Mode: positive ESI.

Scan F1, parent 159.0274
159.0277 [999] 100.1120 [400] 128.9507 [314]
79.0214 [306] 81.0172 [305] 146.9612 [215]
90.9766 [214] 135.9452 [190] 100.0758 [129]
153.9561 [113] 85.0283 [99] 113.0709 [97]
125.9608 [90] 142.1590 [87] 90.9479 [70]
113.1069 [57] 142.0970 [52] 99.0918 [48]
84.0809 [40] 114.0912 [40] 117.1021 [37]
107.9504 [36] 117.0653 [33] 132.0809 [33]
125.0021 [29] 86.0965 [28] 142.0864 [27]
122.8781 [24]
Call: Reads as inorganic or metal-containing ion. tR 0.5 min.

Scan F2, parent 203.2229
129.1386 [999] [C7H17N2+] 112.1121 [791] 203.2231 [184] [C10H27N4+ precursor]
122.9931 [71] 84.0809 [66] [C5H10N+] 138.9880 [52]
Call: Likely formula C10H26N4 ([M+H]+, ion C10H27N4+). Likely class: Organonitrogen compounds. This scan alone may not settle the call. tR 0.6 min.
Candidates for C10H26N4 [M+H]+, with the chance of each: 0.47 Thermospermine, NCCCCNCCCNCCCN; 0.03 Spermine, NCCCNCCCCNCCCN; 0.50 none of these

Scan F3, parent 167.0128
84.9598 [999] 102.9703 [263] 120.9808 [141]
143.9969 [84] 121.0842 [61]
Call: Reads as inorganic or metal-containing ion. tR 0.6 min.

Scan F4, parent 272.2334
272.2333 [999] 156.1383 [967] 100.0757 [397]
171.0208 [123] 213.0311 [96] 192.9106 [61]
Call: By mass alone: 156.1383 C9H18NO+, 100.0757 C5H10NO+. Ranked ion formulas (unconfirmed): C14H30N3O2+ (40% of fragment height). tR 2.2 min.

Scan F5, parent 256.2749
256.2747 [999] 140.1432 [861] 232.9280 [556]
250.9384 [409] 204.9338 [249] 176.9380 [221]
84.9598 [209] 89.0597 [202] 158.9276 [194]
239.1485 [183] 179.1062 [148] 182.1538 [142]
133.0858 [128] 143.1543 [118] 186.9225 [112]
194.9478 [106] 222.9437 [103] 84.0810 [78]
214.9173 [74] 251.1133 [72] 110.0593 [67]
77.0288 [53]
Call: By mass alone: 143.1543 C8H19N2+, 140.1432 C9H18N+, 84.0810 C5H10N+. tR 2.2 min.

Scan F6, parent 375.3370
375.3368 [999] [C24H43N2O+ precursor] 304.2634 [222] [C20H34NO+] 84.0808 [210] [C5H10N+]
140.1434 [206] [C9H18N+] 290.2484 [71] [C19H32NO+] 98.0964 [59] [C6H12N+]
169.1699 [52] [C10H21N2+] 135.1159 [30] [C10H15+] 307.2751 [28] [C19H35N2O+]
161.1328 [27] [C12H17+] 219.1734 [26] [C15H23O+] 159.1168 [25] [C12H15+]
212.2004 [24] [C13H26NO+] 184.1689 [22] [C11H22NO+] 101.1067 [21] [C5H13N2+]
109.1012 [21] [C8H13+] 90.9761 [19] 105.9813 [19]
206.7782 [18] 112.1119 [18] [C7H14N+] 138.1274 [17] [C9H16N+]
Call: Tentative composition C24H43N2O+. tR 3.0 min.

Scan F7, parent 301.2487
301.2484 [999] [C16H33N2O3+ precursor] 242.1750 [174] [C13H24NO3+] 86.0601 [113] [C4H8NO+]
85.0523 [65] 84.0445 [49] [C4H6NO+] 123.1166 [32] [C9H15+]
224.1651 [25] [C13H22NO2+] 116.1069 [24] [C6H14NO+] 81.0700 [13] [C6H9+]
102.0549 [10] [C4H8NO2+] 168.1384 [9] [C10H18NO+]
Call: Tentative composition C16H33N2O3+. tR 3.0 min.

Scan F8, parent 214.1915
156.1383 [999] [C9H18NO+] 183.1492 [907] [C10H19N2O+] 149.9399 [75]
179.1061 [47] 182.1538 [47] 183.2136 [45]
Call: Tentative composition C11H24N3O+. tR 3.0 min.

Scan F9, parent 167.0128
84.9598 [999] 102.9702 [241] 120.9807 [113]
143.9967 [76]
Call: Reads as inorganic or metal-containing ion. tR 3.2 min.

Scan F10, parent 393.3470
393.3474 [999] [C24H45N2O2+ precursor] 361.3217 [676] [C23H41N2O+] 140.1433 [355] [C9H18N+]
84.0809 [226] [C5H10N+] 112.1118 [198] [C7H14N+] 316.2267 [185]
290.2478 [167] [C19H32NO+] 93.0698 [161] [C7H9+] 109.1009 [133] [C8H13+]
81.0700 [127] [C6H9+] 121.1013 [124] [C9H13+] 138.1277 [104] [C9H16N+]
157.1701 [102] [C9H21N2+] 298.2161 [101] 95.0854 [101] [C7H11+]
176.1066 [96] [C11H14NO+] 344.2968 [89] 100.1123 [84] [C6H14N+]
97.0645 [71] [C6H9O+] 105.0699 [71] [C8H9+] 155.1545 [68] [C9H19N2+]
375.3405 [65] 166.1583 [61] [C11H20N+] 261.1432 [60]
107.0854 [58] [C8H11+] 308.2598 [51] [C19H34NO2+] 293.1598 [48]
135.1167 [45] [C10H15+] 78.0247 [43] 89.1067 [42] [C4H13N2+]
Call: Tentative composition C24H45N2O2+. tR 3.3 min.

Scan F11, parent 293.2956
293.2949 [999] [C19H37N2+ precursor] 81.0700 [574] [C6H9+] 84.0808 [234] [C5H10N+]
276.2687 [164] [C19H34N+] 89.1073 [145] [C4H13N2+] 95.0857 [110] [C7H11+]
137.1328 [82] [C10H17+] 90.9767 [61] 121.1009 [45] [C9H13+]
177.0876 [42] 93.0697 [38] [C7H9+] 133.0803 [34]
109.1013 [33] [C8H13+]
Call: [M+H]+ of C19H36N2; best candidate, uncertain: CC(C)=CCCC(C)=CCCC(C)=CCNCCCCN. tR 3.5 min.
Candidates for C19H36N2 [M+H]+, with the chance of each: 0.69 CC(C)=CCCC(C)=CCCC(C)=CCNCCCCN; 0.31 none of these

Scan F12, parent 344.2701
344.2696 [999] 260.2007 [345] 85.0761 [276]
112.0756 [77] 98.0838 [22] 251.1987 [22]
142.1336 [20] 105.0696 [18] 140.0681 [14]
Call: Ranked ion formulas (unconfirmed): C21H34N3O+ (78% of fragment height). If right, neutral C21H33N3O, [M+H]+. Under C21H34N3O+: peaks explained: 260.2007 C17H26NO+, 142.1336 C7H16N3+, 112.0756 C6H10NO+, 105.0696 C8H9+, 85.0761 C4H9N2+. tR 3.6 min.

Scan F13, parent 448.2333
119.0855 [999] [C9H11+] 135.0804 [551] [C9H11O+] 117.0697 [259] [C9H9+]
151.0753 [181] [C9H11O2+] 133.0647 [165] [C9H9O+] 129.0549 [96] [C6H9O3+]
267.1374 [65] [C18H19O2+] 107.0853 [62] [C8H11+] 111.0441 [58] [C6H7O2+]
431.2069 [57] [C24H31O7+] 251.1426 [49] [C18H19O+] 115.0543 [47] [C9H7+]
147.0653 [47] [C6H11O4+] 83.0492 [46] [C5H7O+] 297.1336 [42] [C15H21O6+]
Call: Likely formula C24H30O7 ([M+NH4]+, ion C24H34NO7+). tR 3.7 min.

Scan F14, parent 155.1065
113.0961 [999] [C7H13O+] 97.0648 [436] [C6H9O+] 95.0855 [159] [C7H11+]
155.1066 [122] [C9H15O2+ precursor] 113.9637 [89] 131.9741 [47]
Call: Likely formula C9H14O2 ([M+H]+, ion C9H15O2+). tR 3.9 min.
Candidates for C9H14O2 [M+H]+, with the chance of each: 0.24 non-5-ene-2,4-dione, CCCC=CC(=O)CC(C)=O; 0.10 4-methyloct-3-ene-2,7-dione, CC(=O)C=C(C)CCC(C)=O; 0.05 3-ethylideneheptane-2,6-dione, CC=C(CCC(C)=O)C(C)=O; 0.03 non-3-ene-2,7-dione, CCC(=O)CCC=CC(C)=O; 0.58 none of these

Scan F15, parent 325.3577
280.2998 [999] [C19H38N+] 308.3310 [691] [C21H42N+] 325.3576 [495] [C21H45N2+ precursor]
155.1066 [109] 156.1101 [103] 83.0856 [55] [C6H11+]
Call: Tentatively N-Oleyl-1,3-propanediamine, CCCCCCCCC=CCCCCCCCCNCCCN or a related isomer (C21H44N2, [M+H]+). Likely class: Organonitrogen compounds. tR 3.9 min.
Candidates for C21H44N2 [M+H]+, with the chance of each: 0.61 N-Oleyl-1,3-propanediamine, CCCCCCCCC=CCCCCCCCCNCCCN; 0.39 none of these

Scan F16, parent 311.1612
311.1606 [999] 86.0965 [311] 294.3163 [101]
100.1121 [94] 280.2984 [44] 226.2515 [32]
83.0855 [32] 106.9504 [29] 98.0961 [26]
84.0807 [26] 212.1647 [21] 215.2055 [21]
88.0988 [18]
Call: By mass alone: 100.1121 C6H14N+, 98.0961 C6H12N+, 86.0965 C5H12N+, 84.0807 C5H10N+, 83.0855 C6H11+. Commonly read as 86.0965 (leucine or isoleucine immonium), though other structures fit. tR 3.9 min.

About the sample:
Organism: Tunicata
Instrument: Q Exactive
Preparation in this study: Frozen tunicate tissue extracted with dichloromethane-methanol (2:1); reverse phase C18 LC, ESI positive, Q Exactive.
This injection: strain: Didemnum sp 006 RSA SPN Brightorangecrust; method: C18 reverse phase, ESI positive, Q Exactive; material: tunicate tissue; extract: dichloromethane-methanol (2:1)
Data set: IIN OSU South African Tunicate samples curated
Accession: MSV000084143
